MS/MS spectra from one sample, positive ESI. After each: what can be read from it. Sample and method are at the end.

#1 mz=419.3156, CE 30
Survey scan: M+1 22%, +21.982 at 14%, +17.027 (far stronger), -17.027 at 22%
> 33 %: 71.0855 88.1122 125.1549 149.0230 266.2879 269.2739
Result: Tentatively Diisononyl phthalate, CC(C)CCCCCCOC(=O)c1ccccc1C(=O)OCCCCCCC(C)C or a related isomer (C26H42O4, [M+H]+). Much of the strong signal is not assigned to this ion. Observed at 22.2 min.

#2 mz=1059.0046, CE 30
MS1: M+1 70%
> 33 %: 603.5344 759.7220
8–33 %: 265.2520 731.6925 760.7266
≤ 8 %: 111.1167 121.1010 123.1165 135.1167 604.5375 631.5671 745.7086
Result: Ion formula probably C68H132NO6+. Observed at 22.2 min.
Peaks:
111.1167 = C8H15+
121.1010 = C9H13+
123.1165 = C9H15+
135.1167 = C10H15+
265.2520 = C18H33O+
603.5344 = C39H71O4+
759.7220 = C50H95O4+

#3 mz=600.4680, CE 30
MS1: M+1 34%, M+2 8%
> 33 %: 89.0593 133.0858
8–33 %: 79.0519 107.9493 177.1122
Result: [M+NH4]+ of C30H62O10; probably Polidocanol, CCCCCCCCCCCCOCCOCCOCCOCCOCCOCCOCCOCCOCCO or a near isomer. (p = 0.82). Observed at 22.2 min.
Peaks:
89.0593 = C4H9O2+
133.0858 = C6H13O3+
177.1122 = C8H17O4+
Candidates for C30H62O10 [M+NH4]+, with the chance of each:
Polidocanol, CCCCCCCCCCCCOCCOCCOCCOCCOCCOCCOCCOCCOCCO 82%
something else 18%

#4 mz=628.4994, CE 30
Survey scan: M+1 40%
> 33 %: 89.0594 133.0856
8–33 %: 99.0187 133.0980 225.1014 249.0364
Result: Ion formula probably C32H70NO10+. (p = 0.69). Observed at 22.2 min.
Peaks:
89.0594 = C4H9O2+
133.0856 = C6H13O3+
Candidates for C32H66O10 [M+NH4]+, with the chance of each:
CCCCCCCCCCCCCCOCCOCCOCCOCCOCCOCCOCCOCCOCCO 39%
CCCCCCCCOCCOCCOCCOCCOCCOCCOCCOCCOCCOCCCCCC 4%
CCCCCCCOCCOCCOCCOCCOCCOCCOCCOCCOCCOCCCCCCC 3%
something else 54%

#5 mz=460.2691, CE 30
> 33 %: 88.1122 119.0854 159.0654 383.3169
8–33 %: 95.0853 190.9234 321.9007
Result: Small ions: 119.0854 C9H11+, 95.0853 C7H11+, 88.1122 C5H14N+. The spectrum may be mixed. Observed at 22.2 min.

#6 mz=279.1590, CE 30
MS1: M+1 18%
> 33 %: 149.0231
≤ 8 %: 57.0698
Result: Tentatively MEHP, CCCCC(CC)COC(=O)c1ccccc1C(=O)O (C16H22O4, [M+H]+). Class: Benzene and substituted derivatives. (p = 0.66). Observed at 22.2 min.
Peaks:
57.0698 = C4H9+
149.0231 = C8H5O3+
Candidates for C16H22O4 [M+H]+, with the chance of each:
MEHP, CCCCC(CC)COC(=O)c1ccccc1C(=O)O 66%
Octyl hydrogen phthalate, CCCCCCCCOC(=O)c1ccccc1C(=O)O 4%
something else 30%

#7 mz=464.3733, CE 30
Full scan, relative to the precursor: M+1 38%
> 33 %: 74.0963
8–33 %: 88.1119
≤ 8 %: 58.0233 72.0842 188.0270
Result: Ion formula probably C28H50NO4+. (p = 0.82). Observed at 22.2 min.
Peaks:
74.0963 = C4H12N+
88.1119 = C5H14N+

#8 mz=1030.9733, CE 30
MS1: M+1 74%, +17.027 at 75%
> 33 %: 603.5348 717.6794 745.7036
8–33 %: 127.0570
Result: Ion formula C66H128NO6+; adduct and structure open. (p = 1.00). Observed at 22.2 min.
Peaks:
603.5348 = C39H71O4+
745.7036 = C49H93O4+

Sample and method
Organism or sample type: Caenorhabditis elegans
Mass spectrometer: Thermo Orbitrap ID-X Tribrid
Run details: medium: NGM plates with OP50, 51 mM NaCl; material: whole worms (day 1 adults); genotype: osm-8(dr170) ptr-23(dr180) double mutant; time: day 1 adult; method: positive mode lipidomics, C18; sample source: C.Elegans tissue
Dataset: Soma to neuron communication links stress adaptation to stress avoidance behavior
